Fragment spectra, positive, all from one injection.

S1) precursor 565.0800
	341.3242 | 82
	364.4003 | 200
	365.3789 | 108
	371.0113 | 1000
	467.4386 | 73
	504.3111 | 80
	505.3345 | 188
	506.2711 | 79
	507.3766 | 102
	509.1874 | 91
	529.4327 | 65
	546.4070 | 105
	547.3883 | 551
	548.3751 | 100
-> Ion formula probably C16H27N2O16P2+. RT 1255 s.

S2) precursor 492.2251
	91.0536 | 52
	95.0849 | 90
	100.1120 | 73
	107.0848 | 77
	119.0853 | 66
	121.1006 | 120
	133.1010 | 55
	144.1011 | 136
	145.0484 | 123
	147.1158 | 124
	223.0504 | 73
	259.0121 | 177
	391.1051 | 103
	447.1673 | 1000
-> Precursor loses C2H7N to 447.1673. Fragments with one fitting formula: 147.1158 C11H15+, 133.1010 C10H13+, 121.1006 C9H13+, 119.0853 C9H11+, 107.0848 C8H11+, 100.1120 C6H14N+, 95.0849 C7H11+, 91.0536 C7H7+. RT 827 s.

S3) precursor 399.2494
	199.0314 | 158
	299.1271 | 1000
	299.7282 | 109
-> Ion formula C18H40O7P+; adduct and structure open. A better scan would help confirm this. RT 196 s.

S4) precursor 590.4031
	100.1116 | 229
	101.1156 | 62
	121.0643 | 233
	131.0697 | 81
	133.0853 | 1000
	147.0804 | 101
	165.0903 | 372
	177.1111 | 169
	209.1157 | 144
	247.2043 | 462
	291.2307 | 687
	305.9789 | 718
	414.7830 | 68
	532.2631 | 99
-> Fragments with one fitting formula: 133.0853 C6H13O3+, 131.0697 C6H11O3+, 121.0643 C8H9O+, 100.1116 C6H14N+. Commonly read as 133.0853 (polyethylene glycol unit), though other structures fit. RT 618 s.

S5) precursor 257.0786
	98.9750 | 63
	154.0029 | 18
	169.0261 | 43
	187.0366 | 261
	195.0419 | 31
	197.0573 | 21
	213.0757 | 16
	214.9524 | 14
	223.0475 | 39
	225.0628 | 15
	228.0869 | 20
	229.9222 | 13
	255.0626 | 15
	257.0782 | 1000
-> Formula candidates: C9H14N4O3P+ (score 0.09, explains 52%). RT 54 s.

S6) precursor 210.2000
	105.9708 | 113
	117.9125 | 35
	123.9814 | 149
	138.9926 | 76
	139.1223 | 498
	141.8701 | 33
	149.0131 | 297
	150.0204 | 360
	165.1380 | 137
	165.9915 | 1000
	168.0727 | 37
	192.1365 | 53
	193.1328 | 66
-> No confident match or formula. RT 118 s.

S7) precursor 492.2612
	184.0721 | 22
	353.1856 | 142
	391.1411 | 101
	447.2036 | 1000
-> Precursor loses C2H7N to 447.2036. Formula candidates: C23H44NO6P2+ (score 0.50, explains 100%). RT 516 s.

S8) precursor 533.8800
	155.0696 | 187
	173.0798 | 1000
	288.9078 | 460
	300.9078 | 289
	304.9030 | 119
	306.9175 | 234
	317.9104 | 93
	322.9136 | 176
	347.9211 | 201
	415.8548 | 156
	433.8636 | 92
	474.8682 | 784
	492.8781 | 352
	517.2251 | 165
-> Reads as inorganic or metal-containing ion. (p = 0.80). RT 345 s.

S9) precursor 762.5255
	104.1067 | 107 C5H14NO+
	184.0724 | 1000 C5H15NO4P+
	185.0760 | 52
	478.2551 | 24
	577.5157 | 105 C37H69O4+
	762.5355 | 28
-> Likely formula C40H76NO10P ([M+H]+, ion C40H77NO10P+). Class: Glycerophospholipids. (p = 0.88). RT 1001 s.

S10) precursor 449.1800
	97.0043 | 73 CH6O3P+
	117.0095 | 1000
	147.0197 | 434 C5H8O3P+
	149.0354 | 110 C5H10O3P+
	165.0302 | 269 C5H10O4P+
	179.0456 | 121 C6H12O4P+
	197.0561 | 134
	213.0065 | 132 C5H11O5P2+
	243.0168 | 764 C6H13O6P2+
	294.3139 | 252
	295.3177 | 97
	361.0944 | 115 C15H23O6P2+ loss of C5H12O
	417.1566 | 119 C19H31O6P2+ loss of CH4O
	449.1774 | 90
-> Ion formula probably C20H35O7P2+. (p = 0.58). RT 1473 s.

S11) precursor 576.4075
	112.1117 | 131
	121.0643 | 301 C8H9O+
	131.0701 | 50 C6H11O3+
	133.0853 | 1000 C6H13O3+
	147.0798 | 136 C10H11O+
	165.0902 | 414 C10H13O2+
	177.1110 | 194 C8H17O4+
	209.1164 | 107 C12H17O3+
	233.1887 | 450 C16H25O+
	277.2151 | 848 C18H29O2+
	321.2391 | 56
	433.1509 | 87
	447.2567 | 82 C22H39O9+
	465.1775 | 77
-> [M+NH4]+ of C30H54O9; a weak lead is Anapoe-X-114, CC(C)(C)CC(C)(C)c1ccc(OCCOCCOCCOCCOCCOCCOCCOCCO)cc1 or something close to it. Class: Benzene and substituted derivatives. (p = 0.52). RT 693 s.
Structure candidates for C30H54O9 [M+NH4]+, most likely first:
- Anapoe-X-114, CC(C)(C)CC(C)(C)c1ccc(OCCOCCOCCOCCOCCOCCOCCOCCO)cc1, p=48%
- none of these, p=52%

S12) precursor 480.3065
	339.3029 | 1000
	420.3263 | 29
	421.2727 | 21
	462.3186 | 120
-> Likely the lipid LPE 18:1 (C23H46NO7P, [M+H]+). A better scan would help confirm this. (p = 0.72). RT 982 s.

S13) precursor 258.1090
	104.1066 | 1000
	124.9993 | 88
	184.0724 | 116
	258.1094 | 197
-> Fragments with one fitting formula: 104.1066 C5H14NO+. Commonly read as 104.1066 (choline), though other structures fit. Formula candidates: C8H21NO6P+ (score 0.28, explains 93%); C10H21KNO4+ (score 0.19, explains 93%). RT 166 s.

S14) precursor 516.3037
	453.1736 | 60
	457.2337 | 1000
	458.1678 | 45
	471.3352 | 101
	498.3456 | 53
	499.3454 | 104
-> Ion formula probably C24H48NNaO7P+. RT 747 s.

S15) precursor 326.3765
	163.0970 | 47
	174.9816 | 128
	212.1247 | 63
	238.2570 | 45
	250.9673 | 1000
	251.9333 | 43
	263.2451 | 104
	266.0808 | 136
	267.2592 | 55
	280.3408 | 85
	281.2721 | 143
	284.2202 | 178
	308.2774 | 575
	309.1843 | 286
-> Ion formula probably C22H48N+. RT 1080 s.

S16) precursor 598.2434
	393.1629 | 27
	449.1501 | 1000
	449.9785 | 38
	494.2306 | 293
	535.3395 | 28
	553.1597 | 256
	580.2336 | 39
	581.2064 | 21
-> Formula candidates: C34H37N3O5P+ (score 0.19, explains 58%). RT 671 s.

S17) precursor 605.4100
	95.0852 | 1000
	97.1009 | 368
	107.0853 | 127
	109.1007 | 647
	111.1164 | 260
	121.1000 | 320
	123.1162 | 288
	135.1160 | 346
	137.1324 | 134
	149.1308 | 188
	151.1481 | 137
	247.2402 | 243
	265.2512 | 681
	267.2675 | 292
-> Fragments with one fitting formula: 151.1481 C11H19+, 137.1324 C10H17+, 135.1160 C10H15+, 123.1162 C9H15+, 121.1000 C9H13+, 111.1164 C8H15+, 109.1007 C8H13+, 107.0853 C8H11+, 97.1009 C7H13+, 95.0852 C7H11+. RT 595 s.

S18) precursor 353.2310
	93.0696 | 353 C7H9+
	101.0593 | 616 C5H9O2+
	111.0436 | 1000 C6H7O2+
	119.0849 | 153 C9H11+
	129.0540 | 357 C6H9O3+
	157.1007 | 153 C12H13+
	173.1317 | 166 C13H17+
	181.0850 | 146 C10H13O3+
	189.1626 | 553 C14H21+
	191.1422 | 152 C13H19O+
	207.1728 | 274 C14H23O+
	317.2088 | 243 C20H29O3+ loss of 2 H2O
	330.9189 | 825
	331.9148 | 248
-> Ion formula probably C20H33O5+. (p = 0.69). RT 164 s.

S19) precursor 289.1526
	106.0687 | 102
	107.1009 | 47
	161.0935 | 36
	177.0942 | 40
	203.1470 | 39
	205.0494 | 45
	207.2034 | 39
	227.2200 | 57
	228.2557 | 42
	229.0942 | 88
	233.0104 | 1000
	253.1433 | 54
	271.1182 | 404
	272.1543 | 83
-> Ion formula probably C12H27NaO4P+. A better scan would help confirm this. Some main peaks are unassigned, so the spectrum may be mixed. RT 677 s.

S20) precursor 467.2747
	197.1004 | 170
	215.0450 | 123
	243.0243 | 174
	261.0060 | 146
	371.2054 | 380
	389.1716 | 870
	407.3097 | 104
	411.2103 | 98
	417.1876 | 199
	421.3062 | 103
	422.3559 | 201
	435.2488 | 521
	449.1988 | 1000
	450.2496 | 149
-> Precursor loses NH3 to 450.2496, CH4O to 435.2488. RT 752 s.

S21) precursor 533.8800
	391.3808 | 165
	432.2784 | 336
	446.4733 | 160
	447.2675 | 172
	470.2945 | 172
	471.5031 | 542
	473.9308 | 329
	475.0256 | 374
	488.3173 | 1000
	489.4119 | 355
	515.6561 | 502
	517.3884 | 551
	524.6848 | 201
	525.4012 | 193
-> Reads as inorganic or metal-containing ion. A better scan would help confirm this. (p = 0.78). RT 284 s.

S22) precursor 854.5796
	121.0643 | 162 C8H9O+
	131.0697 | 129 C6H11O3+
	133.0853 | 1000 C6H13O3+
	135.0802 | 39
	147.0795 | 174 C10H11O+
	149.0954 | 100 C10H13O+
	165.0902 | 129 C10H13O2+
	175.0961 | 65 C8H15O4+
	177.1113 | 185 C8H17O4+
	193.1208 | 41 C12H17O2+
	247.2043 | 613 C17H27O+
	273.2201 | 63 C19H29O+
	289.2500 | 49
	291.2304 | 665 C19H31O2+
-> [M+NH4]+ of C43H80O15; a weak lead is CCCCCCCCCc1ccc(OCCOCCOCCOCCOCCOCCOCCOCCOCCOCCOCCOCCOCCOCCO)cc1 or something close to it. Class: Phenol ethers. (p = 0.52). RT 744 s.
Structure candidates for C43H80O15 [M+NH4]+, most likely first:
- CCCCCCCCCc1ccc(OCCOCCOCCOCCOCCOCCOCCOCCOCCOCCOCCOCCOCCOCCO)cc1, p=14%
- CCC(C)CCC(CC)c1ccc(OCCOCCOCCOCCOCCOCCOCCOCCOCCOCCOCCOCCOCCOCCO)cc1, p=4%
- CCCCCCC(C)(C)c1ccc(OCCOCCOCCOCCOCCOCCOCCOCCOCCOCCOCCOCCOCCOCCO)cc1, p=3%
- none of these, p=79%

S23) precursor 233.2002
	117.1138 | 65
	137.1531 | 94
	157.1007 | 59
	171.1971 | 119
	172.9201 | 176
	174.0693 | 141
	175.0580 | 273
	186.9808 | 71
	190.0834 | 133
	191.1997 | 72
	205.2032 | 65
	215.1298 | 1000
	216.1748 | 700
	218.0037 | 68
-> Precursor loses NH3 to 216.1748. RT 339 s.

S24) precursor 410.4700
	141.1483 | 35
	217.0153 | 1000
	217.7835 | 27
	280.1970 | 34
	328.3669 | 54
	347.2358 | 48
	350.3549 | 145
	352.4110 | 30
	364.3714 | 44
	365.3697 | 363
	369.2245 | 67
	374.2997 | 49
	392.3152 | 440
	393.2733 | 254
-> Ion formula probably C28H60N+. Some main peaks are unassigned, so the spectrum may be mixed. RT 1410 s.

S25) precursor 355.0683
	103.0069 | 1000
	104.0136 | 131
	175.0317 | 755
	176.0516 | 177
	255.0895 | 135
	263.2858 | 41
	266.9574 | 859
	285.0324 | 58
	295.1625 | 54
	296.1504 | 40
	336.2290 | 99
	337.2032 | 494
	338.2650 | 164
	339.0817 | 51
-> Reads as siloxane background ion. A better scan would help confirm this. (p = 0.93). RT 1084 s.

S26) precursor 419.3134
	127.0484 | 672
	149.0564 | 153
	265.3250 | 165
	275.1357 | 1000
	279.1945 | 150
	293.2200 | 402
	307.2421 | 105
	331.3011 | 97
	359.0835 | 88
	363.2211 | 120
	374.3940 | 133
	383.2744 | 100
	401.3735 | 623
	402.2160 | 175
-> Ion formula probably C26H43O4+. Some main peaks are unassigned, so the spectrum may be mixed. RT 1263 s.

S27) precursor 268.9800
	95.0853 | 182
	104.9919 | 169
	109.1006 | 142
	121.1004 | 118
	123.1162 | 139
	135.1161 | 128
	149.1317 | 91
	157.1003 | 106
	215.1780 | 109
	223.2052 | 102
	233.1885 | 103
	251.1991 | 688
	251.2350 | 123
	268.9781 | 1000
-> Unknown. RT 1094 s.

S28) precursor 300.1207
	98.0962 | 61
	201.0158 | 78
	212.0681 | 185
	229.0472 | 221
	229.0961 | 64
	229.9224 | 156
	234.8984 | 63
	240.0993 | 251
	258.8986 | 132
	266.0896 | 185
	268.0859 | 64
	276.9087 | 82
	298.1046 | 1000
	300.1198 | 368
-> Precursor loses C2H4O2 to 240.0993. Fragments with one fitting formula: 98.0962 C6H12N+. RT 64 s.

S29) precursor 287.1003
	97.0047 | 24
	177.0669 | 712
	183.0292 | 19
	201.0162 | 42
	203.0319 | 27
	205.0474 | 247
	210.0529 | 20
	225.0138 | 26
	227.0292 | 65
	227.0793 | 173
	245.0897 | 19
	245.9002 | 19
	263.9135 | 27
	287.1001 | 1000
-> Precursor loses C2H4O2 to 227.0793. RT 38 s.

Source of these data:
Source: Mus musculus
MS platform: LTQ Orbitrap Velos
Study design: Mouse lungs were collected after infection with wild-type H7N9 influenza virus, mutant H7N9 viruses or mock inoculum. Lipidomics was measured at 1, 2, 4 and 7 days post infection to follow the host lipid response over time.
Material: lung
Time: 7 days
Method: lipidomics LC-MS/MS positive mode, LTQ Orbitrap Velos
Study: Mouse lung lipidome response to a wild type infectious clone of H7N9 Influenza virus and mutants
